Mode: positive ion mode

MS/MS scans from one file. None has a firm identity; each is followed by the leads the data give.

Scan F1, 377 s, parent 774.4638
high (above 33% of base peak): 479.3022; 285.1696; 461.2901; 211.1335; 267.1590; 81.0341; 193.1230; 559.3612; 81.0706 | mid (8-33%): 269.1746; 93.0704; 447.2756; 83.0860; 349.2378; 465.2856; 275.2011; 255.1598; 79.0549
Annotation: Fragments with one fitting formula: 93.0704 C7H9+, 83.0860 C6H11+, 81.0706 C6H9+, 81.0341 C5H5O+, 79.0549 C6H7+.

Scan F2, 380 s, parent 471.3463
high (above 33% of base peak): 201.1631; 205.1585 [C14H21O+]; 187.1482 [C14H19+] | mid (8-33%): 147.1168 [C11H15+]; 407.3302; 189.1634 [C14H21+]; 159.1174 [C12H15+]; 107.0860 [C8H11+]; 425.3404; 219.1760; 119.0862 [C9H11+]; 131.0860 [C10H11+]; 145.1015 [C11H13+]; 74.0968; 207.1748 [C14H23O+]; 290.9108; 121.1011 [C9H13+]; 161.1340
Annotation: Composition C30H47O4+; not identified further. Class: Prenol lipids. Confidence 1.00.
Possible structures (probability): euscaphic acid, CC1CCC2(C(=O)O)CCC3(C)C(=CCC4C5(C)CC(O)C(O)C(C)(C)C5CCC43C)C2C1(C)O as [M+H-H2O]+ 0.30 | Goreishic acid I, CC1=C2C3=CCC4C5(C)CC(O)C(O)C(C)(C)C5CCC4(C)C3(C)CCC2(C(=O)O)CCC1C as [M+H]+ 0.04 | 3-Oxopomolic acid, CC1CCC2(C(=O)O)CCC3(C)C(=CCC4C5(C)CCC(=O)C(C)(C)C5CCC43C)C2C1(C)O as [M+H]+ 0.03 | something else 0.63

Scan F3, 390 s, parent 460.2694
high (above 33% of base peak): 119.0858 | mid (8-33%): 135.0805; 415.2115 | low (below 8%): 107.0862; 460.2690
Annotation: Neutral losses: C2H7N to 415.2115. Formula candidates: C26H38NO6+ (score 0.89, explains 94%). Assuming C26H38NO6+: main product ions: 415.2115 C24H31O6+, 135.0805 C9H11O+, 119.0858 C9H11+, 107.0862 C8H11+.

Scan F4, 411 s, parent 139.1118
high (above 33% of base peak): 95.0860 [C7H11+ (loss of C2H4O)]; 139.1119 [precursor] | mid (8-33%): 107.8707; 115.9441; 109.0327; 83.0297
Annotation: Likely formula C9H14O ([M+H]+, ion C9H15O+). Confidence 0.89.
Possible structures for C9H14O [M+H]+ (probability): Trans,cis-2,6-Nonadienal, CCC=CCCC=CC=O 0.32 | something else 0.68

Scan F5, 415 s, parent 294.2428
high (above 33% of base peak): 71.0863 [C5H11+]; 179.1430 [C12H19O+ (loss of C6H13NO)]; 277.2159; 196.1695 [C12H22NO+ (loss of C6H10O)]; 99.0809 [C6H11O+ (loss of C12H21NO)]; 294.2428 [precursor]; 161.1326 [C12H17+ (loss of C6H15NO2)]; 93.0704 [C7H9+]; 135.1171 [C10H15+ (loss of C8H17NO2)]; 259.2057 [C18H27O+ (loss of H2O + NH3)]; 151.1119 [C10H15O+ (loss of C8H17NO)]; 81.0704 [C6H9+] | mid (8-33%): 95.0859 [C7H11+ (loss of C11H21NO2)]; 121.1017 [C9H13+ (loss of C9H19NO2)]; 119.0857 [C9H11+ (loss of C9H21NO2)]; 107.0860 [C8H11+ (loss of C10H21NO2)]; 91.0549 [C7H7+]; 163.1119 [C11H15O+ (loss of C7H17NO)]
Annotation: A weak lead: FA 18:3;O amide, C18H31NO2, [M+H]+. Confidence 0.52.

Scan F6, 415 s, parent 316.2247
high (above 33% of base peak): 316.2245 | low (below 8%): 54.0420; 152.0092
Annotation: Composition C18H31NNaO2+; not identified further. This ion alone may not settle the call.

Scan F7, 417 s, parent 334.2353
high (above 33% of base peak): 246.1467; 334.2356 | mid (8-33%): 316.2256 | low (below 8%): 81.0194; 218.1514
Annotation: Neutral losses: H2O to 316.2256.

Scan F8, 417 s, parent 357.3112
high (above 33% of base peak): 278.2479 [C18H32NO+ (loss of C2H9NO2)]; 81.0705 [C6H9+]; 95.0863 [C7H11+]; 67.0551 [C5H7+] | mid (8-33%): 93.0703 [C7H9+]; 261.2217 [C18H29O+ (loss of C2H12N2O2)]; 73.0560; 243.2111 [C18H27+ (loss of C2H14N2O3)]; 109.1016 [C8H13+]; 79.0550 [C6H7+]; 121.1011 [C9H13+]; 131.0857 [C10H11+]; 107.0860 [C8H11+]; 68.0568; 147.1165 [C11H15+]; 163.1492 [C12H19+ (loss of C8H22N2O3)]; 75.1013
Annotation: Best ion formula, uncertain: C20H41N2O3+. Confidence 0.71.

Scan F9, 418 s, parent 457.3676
high (above 33% of base peak): 191.1787; 421.3471 [C30H45O+ (loss of 2 H2O)]; 439.3559; 95.0861 [C7H11+]; 457.3676 [precursor]; 121.1013 [C9H13+]; 109.1014 [C8H13+]; 135.1166 [C10H15+]; 133.1012 [C10H13+]; 119.0856 [C9H11+]; 231.1749 [C16H23O+] | mid (8-33%): 203.1793 [C15H23+]; 107.0859 [C8H11+]; 175.1479 [C13H19+]; 145.1014 [C11H13+]; 147.1166 [C11H15+]; 187.1484 [C14H19+]; 163.1490 [C12H19+]
Annotation: Composition C30H49O3+; not identified further. Confidence 1.00.

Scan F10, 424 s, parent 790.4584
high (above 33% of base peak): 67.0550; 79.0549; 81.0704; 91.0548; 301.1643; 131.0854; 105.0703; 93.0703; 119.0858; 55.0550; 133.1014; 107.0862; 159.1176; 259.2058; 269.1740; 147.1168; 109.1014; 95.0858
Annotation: Fragments with one fitting formula: 159.1176 C12H15+, 147.1168 C11H15+, 133.1014 C10H13+, 131.0854 C10H11+, 119.0858 C9H11+, 109.1014 C8H13+, 107.0862 C8H11+, 105.0703 C8H9+, 95.0858 C7H11+, 93.0703 C7H9+, 91.0548 C7H7+, 81.0704 C6H9+, 79.0549 C6H7+.

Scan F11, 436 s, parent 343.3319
high (above 33% of base peak): 280.2635 [C18H34NO+ (loss of C2H9NO)] | mid (8-33%): 263.2371; 74.0928; 109.1015 [C8H13+]; 245.2262 | low (below 8%): 242.1776; 83.0861 [C6H11+]; 81.0706 [C6H9+]; 328.6799; 53.0769
Annotation: Best ion formula, uncertain: C20H43N2O2+. Confidence 0.51.

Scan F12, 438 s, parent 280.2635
high (above 33% of base peak): 95.0861 [C7H11+ (loss of C11H23NO)]; 81.0706 [C6H9+ (loss of C12H25NO)]; 263.2369 [C18H31O+ (loss of NH3)]; 245.2264 [C18H29+ (loss of H2O + NH3)]; 280.2636 [precursor]; 69.0707 [C5H9+]; 109.1016 [C8H13+ (loss of C10H21NO)]; 67.0550 [C5H7+]; 83.0861 [C6H11+ (loss of C12H23NO)]; 55.0551 [C4H7+]; 97.1017 [C7H13+ (loss of C11H21NO)] | mid (8-33%): 123.1171 [C9H15+ (loss of C9H19NO)]; 133.1013 [C10H13+ (loss of C8H21NO)]; 93.0704 [C7H9+ (loss of C11H25NO)]; 57.0708 [C4H9+]; 121.1015 [C9H13+ (loss of C9H21NO)]; 119.0859 [C9H11+ (loss of C9H23NO)]; 161.1324
Annotation: A weak lead: FA 18:2 amide, C18H33NO, [M+H]+. Confidence 0.66.

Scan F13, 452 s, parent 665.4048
high (above 33% of base peak): 177.0544 [C10H9O3+] | mid (8-33%): 195.0649 [C10H11O4+]; 201.1639 [C15H21+]; 435.3276 [C30H43O2+]; 145.0280 [C9H5O2+]; 409.3096; 147.1170 [C11H15+]; 189.1644 [C14H21+]; 407.3294; 453.3362 [C30H45O3+]; 177.1640 [C13H21+]; 107.0858 [C8H11+]; 175.1482 [C13H19+]; 187.1478 [C14H19+]; 121.1013 [C9H13+]; 119.0860 [C9H11+]; 159.1163 [C12H15+]; 95.0861 [C7H11+]
Annotation: Tentatively 3-O-trans-Feruloyleuscaphic acid, COc1cc(C=CC(=O)OC2C(O)CC3(C)C(CCC4(C)C3CC=C3C5C(C(=O)O)(CCC(C)C5(C)O)CCC34C)C2(C)C)ccc1O or a related isomer (C40H56O8, [M+H]+). Class: Prenol lipids. Confidence 0.51.
Possible structures for C40H56O8 [M+H]+ (probability): 3-O-trans-Feruloyleuscaphic acid, COc1cc(C=CC(=O)OC2C(O)CC3(C)C(CCC4(C)C3CC=C3C5C(C(=O)O)(CCC(C)C5(C)O)CCC34C)C2(C)C)ccc1O 0.14 | COc1cc(C=CC(=O)OCC2(C)C(O)CCC3(C)C2CCC2(C)C3CC=C3C4C(C(=O)O)(CCC(C)C4(C)O)CCC32C)ccc1O 0.13 | something else 0.73

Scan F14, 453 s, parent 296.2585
high (above 33% of base peak): 279.2315; 296.2581 [precursor]; 81.0705 [C6H9+] | mid (8-33%): 69.0706 [C5H9+]; 95.0861 [C7H11+]; 135.1170 [C10H15+ (loss of C8H19NO2)]; 153.1280 [C10H17O+ (loss of C8H17NO)]; 67.0551 [C5H7+]; 109.1013 [C8H13+ (loss of C10H21NO2)]; 83.0861 [C6H11+]; 121.1014 [C9H13+ (loss of C9H21NO2)]; 261.2223 [C18H29O+ (loss of H2O + NH3)]; 107.0858 [C8H11+ (loss of C10H23NO2)]; 93.0705 [C7H9+]; 55.0187 [C3H3O+]; 243.2107 [C18H27+ (loss of 2 H2O + NH3)]; 57.0706 [C4H9+]; 79.0549 [C6H7+]
Annotation: Composition C18H34NO2+; not identified further. Confidence 0.99.

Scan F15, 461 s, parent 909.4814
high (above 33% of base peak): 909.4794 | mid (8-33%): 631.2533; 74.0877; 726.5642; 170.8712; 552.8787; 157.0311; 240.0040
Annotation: Composition C45H74NaO17+; not identified further. This ion alone may not settle the call.
